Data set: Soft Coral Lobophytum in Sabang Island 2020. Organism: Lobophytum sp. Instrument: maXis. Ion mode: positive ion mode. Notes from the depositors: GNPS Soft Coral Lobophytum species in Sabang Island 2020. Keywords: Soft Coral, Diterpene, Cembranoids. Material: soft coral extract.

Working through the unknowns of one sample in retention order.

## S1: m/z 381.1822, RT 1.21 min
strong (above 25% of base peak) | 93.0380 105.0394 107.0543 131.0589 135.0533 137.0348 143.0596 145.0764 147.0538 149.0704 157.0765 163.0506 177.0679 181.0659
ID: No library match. No formula scored well.

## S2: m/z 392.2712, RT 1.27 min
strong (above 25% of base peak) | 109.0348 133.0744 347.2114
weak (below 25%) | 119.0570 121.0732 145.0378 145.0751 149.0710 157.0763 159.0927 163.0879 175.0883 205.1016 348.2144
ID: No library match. No formula scored well.

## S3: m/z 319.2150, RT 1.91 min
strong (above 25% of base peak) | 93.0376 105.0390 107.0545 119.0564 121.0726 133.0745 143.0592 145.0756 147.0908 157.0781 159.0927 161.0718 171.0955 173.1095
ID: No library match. No formula scored well.

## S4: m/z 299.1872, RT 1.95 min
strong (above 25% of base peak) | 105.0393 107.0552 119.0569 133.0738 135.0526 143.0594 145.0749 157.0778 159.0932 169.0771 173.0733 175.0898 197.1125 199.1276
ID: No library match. No formula scored well.

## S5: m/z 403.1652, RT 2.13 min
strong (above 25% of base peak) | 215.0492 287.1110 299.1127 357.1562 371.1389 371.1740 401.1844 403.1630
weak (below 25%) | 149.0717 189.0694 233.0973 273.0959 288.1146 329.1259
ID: Probably not a sample metabolite as such: calcium adduct ion, CaC18H30NO5Na+.

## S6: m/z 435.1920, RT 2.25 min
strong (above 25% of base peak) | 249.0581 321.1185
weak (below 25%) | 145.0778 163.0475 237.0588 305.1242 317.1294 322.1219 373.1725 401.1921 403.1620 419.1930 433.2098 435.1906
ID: Best ion formula, uncertain: C25H27N2O5+. Much of the strong signal is not assigned to this ion.

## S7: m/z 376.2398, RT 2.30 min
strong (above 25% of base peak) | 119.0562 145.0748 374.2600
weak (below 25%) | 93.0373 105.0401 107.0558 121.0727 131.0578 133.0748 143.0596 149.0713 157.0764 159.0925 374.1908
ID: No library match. No formula scored well.

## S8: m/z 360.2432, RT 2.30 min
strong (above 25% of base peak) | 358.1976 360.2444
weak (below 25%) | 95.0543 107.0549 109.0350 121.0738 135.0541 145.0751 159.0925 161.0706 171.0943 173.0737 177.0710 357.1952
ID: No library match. No formula scored well.

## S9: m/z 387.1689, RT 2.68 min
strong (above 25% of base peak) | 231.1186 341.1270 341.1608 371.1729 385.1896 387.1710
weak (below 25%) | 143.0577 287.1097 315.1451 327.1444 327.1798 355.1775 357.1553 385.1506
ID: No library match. No formula scored well. Losses from the precursor: C2H6O to 341.1270.

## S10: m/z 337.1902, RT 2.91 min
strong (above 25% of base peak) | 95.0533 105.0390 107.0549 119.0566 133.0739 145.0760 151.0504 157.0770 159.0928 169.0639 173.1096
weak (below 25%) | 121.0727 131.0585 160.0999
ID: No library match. No formula scored well.

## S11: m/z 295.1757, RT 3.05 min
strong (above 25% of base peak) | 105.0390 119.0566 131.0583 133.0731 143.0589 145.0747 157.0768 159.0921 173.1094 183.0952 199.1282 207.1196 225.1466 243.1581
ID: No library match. No formula scored well.

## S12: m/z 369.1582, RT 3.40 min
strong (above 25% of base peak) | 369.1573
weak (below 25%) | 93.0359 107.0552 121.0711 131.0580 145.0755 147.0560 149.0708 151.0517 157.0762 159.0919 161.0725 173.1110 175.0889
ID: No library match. No formula scored well.

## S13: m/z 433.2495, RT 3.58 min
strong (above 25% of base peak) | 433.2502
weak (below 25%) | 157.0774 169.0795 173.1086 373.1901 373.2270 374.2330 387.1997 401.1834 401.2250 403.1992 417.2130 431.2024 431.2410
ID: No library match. No formula scored well. Losses from the precursor: C2H4O2 to 373.2270.

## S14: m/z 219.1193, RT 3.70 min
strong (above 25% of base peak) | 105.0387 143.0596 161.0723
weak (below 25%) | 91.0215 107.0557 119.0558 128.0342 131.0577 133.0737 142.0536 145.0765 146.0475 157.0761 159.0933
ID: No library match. No formula scored well.

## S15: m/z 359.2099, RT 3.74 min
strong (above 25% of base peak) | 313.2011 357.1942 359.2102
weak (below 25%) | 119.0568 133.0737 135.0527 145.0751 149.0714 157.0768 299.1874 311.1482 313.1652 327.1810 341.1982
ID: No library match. No formula scored well. Losses from the precursor: H2O to 341.1982, C2H4O2 to 299.1874.

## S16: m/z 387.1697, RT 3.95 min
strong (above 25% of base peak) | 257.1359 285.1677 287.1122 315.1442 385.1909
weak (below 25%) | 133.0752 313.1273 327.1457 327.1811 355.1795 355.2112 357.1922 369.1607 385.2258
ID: Probably not a sample metabolite as such: calcium adduct ion, CaC18H30NO4Na+.

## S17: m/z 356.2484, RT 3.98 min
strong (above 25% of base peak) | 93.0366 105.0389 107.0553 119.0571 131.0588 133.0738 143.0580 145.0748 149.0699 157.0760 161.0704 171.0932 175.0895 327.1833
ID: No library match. No formula scored well.

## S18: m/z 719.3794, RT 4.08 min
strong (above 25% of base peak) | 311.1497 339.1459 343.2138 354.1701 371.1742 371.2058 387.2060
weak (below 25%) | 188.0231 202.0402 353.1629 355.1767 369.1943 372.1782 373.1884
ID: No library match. Candidate ion formulas, none certain: C34H59N2O12S+ 0.24.

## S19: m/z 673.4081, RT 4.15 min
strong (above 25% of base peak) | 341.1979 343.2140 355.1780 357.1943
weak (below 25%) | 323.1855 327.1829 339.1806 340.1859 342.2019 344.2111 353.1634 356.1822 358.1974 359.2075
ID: Composition C40H58NaO7+; not identified further. Another ion of the same compound would help confirm this.

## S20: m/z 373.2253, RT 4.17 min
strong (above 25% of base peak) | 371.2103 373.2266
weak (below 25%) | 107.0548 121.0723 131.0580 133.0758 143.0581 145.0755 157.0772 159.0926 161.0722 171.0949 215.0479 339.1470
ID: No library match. Candidate ion formulas, none certain: C18H34N2O4P+ 0.13.

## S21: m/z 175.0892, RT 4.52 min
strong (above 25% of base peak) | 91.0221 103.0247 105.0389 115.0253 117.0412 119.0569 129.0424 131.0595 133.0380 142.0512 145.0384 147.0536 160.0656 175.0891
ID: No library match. No formula scored well.

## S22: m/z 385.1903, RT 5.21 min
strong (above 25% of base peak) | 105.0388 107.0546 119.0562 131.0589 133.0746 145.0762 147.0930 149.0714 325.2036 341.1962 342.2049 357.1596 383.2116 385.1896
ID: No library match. No formula scored well.

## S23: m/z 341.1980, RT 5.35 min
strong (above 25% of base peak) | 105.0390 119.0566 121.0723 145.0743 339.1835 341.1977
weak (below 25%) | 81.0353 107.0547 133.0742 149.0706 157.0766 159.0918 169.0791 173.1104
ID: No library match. No formula scored well. By mass alone: 149.0706 C8H9N2O+.

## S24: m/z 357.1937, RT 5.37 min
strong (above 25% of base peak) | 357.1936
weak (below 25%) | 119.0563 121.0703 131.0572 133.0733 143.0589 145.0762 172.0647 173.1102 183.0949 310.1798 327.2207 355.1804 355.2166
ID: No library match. No formula scored well.

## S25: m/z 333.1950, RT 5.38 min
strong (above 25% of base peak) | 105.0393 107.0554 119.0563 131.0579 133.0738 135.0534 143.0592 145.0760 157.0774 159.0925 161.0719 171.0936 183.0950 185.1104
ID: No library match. No formula scored well.

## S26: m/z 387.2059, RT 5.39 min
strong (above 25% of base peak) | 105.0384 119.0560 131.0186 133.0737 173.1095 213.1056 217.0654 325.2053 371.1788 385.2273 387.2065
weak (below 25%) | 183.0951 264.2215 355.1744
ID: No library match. No formula scored well.

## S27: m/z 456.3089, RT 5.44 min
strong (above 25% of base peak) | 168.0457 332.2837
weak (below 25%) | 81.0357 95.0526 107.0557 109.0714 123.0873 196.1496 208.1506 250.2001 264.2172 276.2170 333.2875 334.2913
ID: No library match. Candidate ion formulas, none certain: C21H47NO7P+ 0.12.

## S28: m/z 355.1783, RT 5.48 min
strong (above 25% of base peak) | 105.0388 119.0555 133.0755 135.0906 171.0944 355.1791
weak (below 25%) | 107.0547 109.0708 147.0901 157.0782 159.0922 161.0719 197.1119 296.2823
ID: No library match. No formula scored well.

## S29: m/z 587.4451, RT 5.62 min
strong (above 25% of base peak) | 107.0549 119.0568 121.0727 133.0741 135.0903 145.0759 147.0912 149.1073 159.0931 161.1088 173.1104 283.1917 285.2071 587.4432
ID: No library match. No formula scored well. By mass alone: 149.1073 C9H13N2+.
